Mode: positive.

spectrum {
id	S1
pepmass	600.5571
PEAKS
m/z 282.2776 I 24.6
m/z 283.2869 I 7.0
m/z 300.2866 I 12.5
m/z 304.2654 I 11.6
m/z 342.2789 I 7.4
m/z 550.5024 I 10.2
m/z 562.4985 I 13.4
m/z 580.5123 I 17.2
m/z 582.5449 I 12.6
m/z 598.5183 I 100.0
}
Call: Ion formula probably C36H74NO5+. Much of the strong signal is not assigned to this ion. tR 11.3 min.

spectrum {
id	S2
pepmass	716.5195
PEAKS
m/z 121.0989 I 4.8
m/z 148.9969 I 60.3
m/z 239.2388 I 4.9
m/z 465.2368 I 7.7
m/z 573.4890 I 100.0 C37H65O4+
m/z 574.4916 I 39.1
m/z 575.4970 I 6.5
m/z 595.4691 I 50.5 C32H68O7P+
m/z 601.5184 I 4.5
m/z 619.4675 I 7.6 C34H68O7P+ (C5H7NO lost)
}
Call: [M+NH4]+ of C39H71O8P; a weak lead is CCC=CCC=CCC=CCCCCCCCC(=O)OC(COC(=O)CCCCCCCCCCCCCCC)COP(=O)(O)OCC or something close to it. tR 11.3 min.
Candidates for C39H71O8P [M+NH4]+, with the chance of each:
CCC=CCC=CCC=CCCCCCCCC(=O)OC(COC(=O)CCCCCCCCCCCCCCC)COP(=O)(O)OCC: 66%
not listed: 34%

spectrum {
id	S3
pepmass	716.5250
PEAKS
m/z 148.9970 I 45.7
m/z 465.2408 I 9.5
m/z 573.4893 I 100.0 C37H65O4+
m/z 574.4927 I 34.0
m/z 575.4999 I 8.0 C37H67O4+
m/z 595.4695 I 44.3 C32H68O7P+
m/z 601.5187 I 4.0
m/z 613.4786 I 5.5
m/z 619.4697 I 6.4 C34H68O7P+ (C5H7NO lost)
m/z 621.4879 I 3.9
}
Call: Ion formula probably C39H75NO8P+. tR 11.3 min.

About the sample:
Organism or sample type: Grifola frondosa
Acquired on: maXis
Material: Mushrooms_raw
Method: C18 reverse phase UHPLC, ESI positive, Bruker maXis impact HD
Extract: ethanol-water (19:1)
Setting: solid material, frozen
Food category: food_source_fungi
Title: GFOP - Food - Beverage - Data set 1
